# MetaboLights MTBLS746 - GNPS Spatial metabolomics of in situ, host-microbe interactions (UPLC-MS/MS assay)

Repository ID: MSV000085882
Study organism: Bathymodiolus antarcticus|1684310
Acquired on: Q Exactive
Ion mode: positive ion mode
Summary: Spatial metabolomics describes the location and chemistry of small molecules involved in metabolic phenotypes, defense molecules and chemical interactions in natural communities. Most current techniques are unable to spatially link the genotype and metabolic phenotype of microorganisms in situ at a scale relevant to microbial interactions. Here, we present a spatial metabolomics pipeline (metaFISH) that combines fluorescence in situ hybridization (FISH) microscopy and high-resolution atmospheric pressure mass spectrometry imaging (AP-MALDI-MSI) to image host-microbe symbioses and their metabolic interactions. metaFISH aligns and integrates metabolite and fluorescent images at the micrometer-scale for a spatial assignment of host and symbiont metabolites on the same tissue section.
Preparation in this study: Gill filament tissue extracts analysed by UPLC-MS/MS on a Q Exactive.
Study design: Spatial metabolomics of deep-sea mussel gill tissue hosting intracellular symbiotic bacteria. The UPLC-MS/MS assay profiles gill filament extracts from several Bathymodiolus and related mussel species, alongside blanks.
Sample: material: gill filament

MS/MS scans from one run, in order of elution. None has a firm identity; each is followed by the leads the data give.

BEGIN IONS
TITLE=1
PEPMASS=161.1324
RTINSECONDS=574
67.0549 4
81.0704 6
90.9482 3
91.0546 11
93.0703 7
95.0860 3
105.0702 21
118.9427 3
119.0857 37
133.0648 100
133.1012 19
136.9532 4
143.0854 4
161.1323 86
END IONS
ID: Ion formula C12H17+; adduct and structure open.

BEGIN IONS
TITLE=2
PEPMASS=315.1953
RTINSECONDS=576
69.0705 33 C5H9+
80.9484 42
81.0705 28 C6H9+
93.0704 32 C7H9+
95.0860 44 C7H11+
109.0652 28 C7H9O+
117.0703 30 C9H9+
133.1014 28 C10H13+
187.1120 34 C13H15O+
223.0639 53
225.0429 77
297.1848 63 C20H25O2+
299.0618 38
315.1955 100 C20H27O3+ precursor
END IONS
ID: C20H27O3+; most likely C20H26O3 as [M+H]+. No structure assigned. (p = 0.73)

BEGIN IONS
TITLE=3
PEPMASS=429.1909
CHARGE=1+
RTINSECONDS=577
69.0342 5 C4H5O+
73.0474 2
81.0341 4
83.0496 2
91.0579 5
98.9847 16
104.0346 3
107.0859 2
111.0443 3
119.0858 64 C9H11+
129.0548 3
133.0649 100 C9H9O+
167.0553 4
359.0281 12
END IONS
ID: Best ion formula, uncertain: C24H29O7+. (p = 0.88)

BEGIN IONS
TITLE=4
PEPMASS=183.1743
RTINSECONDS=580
57.0343 24 C3H5O+
67.0549 19 C5H7+
69.0705 34 C5H9+
71.0497 19 C4H7O+
81.0704 71 C6H9+
83.0861 41 C6H11+
95.0860 100 C7H11+
109.1015 47 C8H13+
111.0808 20 C7H11O+
123.0806 23
123.1170 38 C9H15+
137.1324 53 C10H17+
155.1430 17 C10H19O+
165.1274 35
END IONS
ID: C12H23O+; most likely C12H22O as [M+H]+. No structure assigned. (p = 0.89)

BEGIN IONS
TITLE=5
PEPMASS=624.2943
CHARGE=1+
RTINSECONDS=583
76.0222 53 C2H6NS+
81.0705 22 C6H9+
91.0547 15 C7H7+
105.0703 13 C8H9+
109.0651 28 C7H9O+
119.0857 15 C9H11+
127.0754 15 C7H11O2+
137.0597 88 C8H9O2+
147.1168 38 C11H15+
161.1324 14 C12H17+
162.0220 82 C5H8NO3S+
179.0485 100 C5H11N2O3S+
189.1274 37 C13H17O+
233.0588 40
END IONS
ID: Best ion formula, uncertain: C30H46N3O9S+. (p = 0.55).
Ranked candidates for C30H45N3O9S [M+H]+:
  0.08 Leukotriene C5, CCC=CCC=CCC=CC=CC=CC(SCC(NC(=O)CCC(N)C(=O)O)C(=O)NCC(=O)O)C(O)CCCC(=O)O
  0.04 CCC=CCC=CCC=CC=CC=CC(SCC(NC(=O)C(N)CCC(=O)O)C(=O)NCC(=O)O)C(O)CCCC(=O)O
  0.88 not listed

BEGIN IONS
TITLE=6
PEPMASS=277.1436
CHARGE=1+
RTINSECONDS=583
55.0550 15 C4H7+
57.0707 8 C4H9+
93.0703 1
95.0859 1
107.0859 2
121.1014 2
142.0863 15
149.0233 100 C8H5O3+
167.0339 2
175.0754 5 C11H11O2+
188.0917 13
203.0702 3
235.1692 1
277.1428 2 C16H21O4+ precursor
END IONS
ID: C16H21O4+; most likely C16H20O4 as [M+H]+. No structure assigned. Likely class: Benzene and substituted derivatives. (p = 0.70).
Ranked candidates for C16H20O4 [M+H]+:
  0.09 Phthalic acid, isobutyl 2-methylallyl ester, C=C(C)COC(=O)c1ccccc1C(=O)OCC(C)C
  0.04 C=C(C)COC(=O)c1ccccc1C(=O)OCCCC (in silico)
  0.87 not listed

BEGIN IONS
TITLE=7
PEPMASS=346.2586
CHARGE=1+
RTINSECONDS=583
67.0765 81
91.0548 13 C7H7+
93.0703 13 C7H9+
111.0807 39 C7H11O+
119.0858 16 C9H11+
133.1013 27 C10H13+
137.0596 27 C8H9O2+
139.0754 100 C8H11O2+
143.0853 9 C11H11+
157.0862 9 C8H13O3+
161.0961 35 C11H13O+
191.1433 16
229.1959 10 C17H25+
275.2003 25
END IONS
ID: Best ion formula, uncertain: C18H36NO5+. (p = 0.72)

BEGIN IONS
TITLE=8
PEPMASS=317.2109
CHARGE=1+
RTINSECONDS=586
80.9484 38
81.0704 40 C6H9+
93.0704 38 C7H9+
95.0861 37 C7H11+
107.0859 37 C8H11+
121.1014 33 C9H13+
131.0854 49 C10H11+
145.1012 34 C11H13+
149.0963 36 C10H13O+
189.1275 36 C13H17O+
215.1430 37 C15H19O+
281.1902 34 C20H25O+
299.2001 99
317.2108 100 C20H29O3+ precursor
END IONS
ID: Ion formula C20H29O3+; adduct and structure open. (p = 1.00)

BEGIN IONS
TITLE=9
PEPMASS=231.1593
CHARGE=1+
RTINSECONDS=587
69.0706 24 C5H9+
81.0705 23 C6H9+
83.0861 46 C6H11+
93.0703 18 C7H9+
95.0861 20 C7H11+
97.0653 26 C6H9O+
98.9846 58
111.0808 22 C7H11O+
147.0804 16 C10H11O+
149.1325 100 C11H17+
155.0103 38
167.1431 47 C11H19O+
214.0814 19
231.1594 26 C12H23O4+ precursor
END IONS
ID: Likely Dodecanedioic acid, O=C(O)CCCCCCCCCCC(=O)O or a close isomer (C12H22O4, [M+H]+). (p = 0.76).
Ranked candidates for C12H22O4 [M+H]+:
  0.76 Dodecanedioic acid, O=C(O)CCCCCCCCCCC(=O)O
  0.24 not listed

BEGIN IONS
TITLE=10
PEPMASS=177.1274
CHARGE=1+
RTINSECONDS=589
59.0500 17 C3H7O+
93.0704 2 C7H9+
95.0860 2 C7H11+
98.9846 28
107.0858 2 C8H11+
117.0702 2 C9H9+
119.0858 3 C9H11+
121.1014 3 C9H13+
131.0856 4 C10H11+
135.1169 2 C10H15+
149.0234 4
149.0962 4 C10H13O+
159.1169 12 C12H15+
177.1274 100 C12H17O+ precursor
END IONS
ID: Ion formula C12H17O+; adduct and structure open. (p = 0.98)

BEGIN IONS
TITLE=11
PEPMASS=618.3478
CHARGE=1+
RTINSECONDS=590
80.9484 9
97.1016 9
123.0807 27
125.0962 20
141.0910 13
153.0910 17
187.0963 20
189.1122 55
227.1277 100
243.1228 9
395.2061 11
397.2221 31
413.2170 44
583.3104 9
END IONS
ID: Fragments with one fitting formula: 141.0910 C8H13O2+, 125.0962 C8H13O+, 123.0807 C8H11O+, 97.1016 C7H13+. Formula: undetermined. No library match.

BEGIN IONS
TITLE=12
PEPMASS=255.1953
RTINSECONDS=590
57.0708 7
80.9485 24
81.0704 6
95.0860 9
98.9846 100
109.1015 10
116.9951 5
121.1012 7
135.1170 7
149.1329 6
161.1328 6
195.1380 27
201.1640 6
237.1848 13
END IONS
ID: Ion formula C15H27O3+; adduct and structure open. Much of the strong signal is not assigned to this ion.

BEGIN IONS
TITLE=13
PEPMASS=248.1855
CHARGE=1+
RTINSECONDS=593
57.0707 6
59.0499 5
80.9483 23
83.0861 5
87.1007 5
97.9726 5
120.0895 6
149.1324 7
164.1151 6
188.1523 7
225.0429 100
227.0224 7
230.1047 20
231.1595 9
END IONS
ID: Reads as siloxane background ion. (p = 0.95)

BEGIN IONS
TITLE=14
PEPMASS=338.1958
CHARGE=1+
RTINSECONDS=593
57.0707 14 C4H9+
83.0861 16 C6H11+
101.0601 17 C5H9O2+
163.1118 15 C11H15O+
165.0910 27 C10H13O2+
173.0962 9 C12H13O+
187.1481 16 C14H19+
191.1067 25 C12H15O2+
215.1431 14 C15H19O+
219.1015 24 C13H15O3+
229.1587 52 C16H21O+
247.1692 100 C16H23O2+
257.1535 21 C17H21O2+
275.1641 43 C17H23O3+
END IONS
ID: C18H28NO5+; most likely C18H24O5 as [M+NH4]+. No structure assigned. (p = 0.82)

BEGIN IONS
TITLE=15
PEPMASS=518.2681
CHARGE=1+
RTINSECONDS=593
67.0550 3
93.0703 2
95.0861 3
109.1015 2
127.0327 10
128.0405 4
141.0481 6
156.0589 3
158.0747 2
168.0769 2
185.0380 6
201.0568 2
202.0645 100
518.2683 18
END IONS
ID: Tentative formulas, best first: C27H40N3O5S+ (score 0.47, explains 87%). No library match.
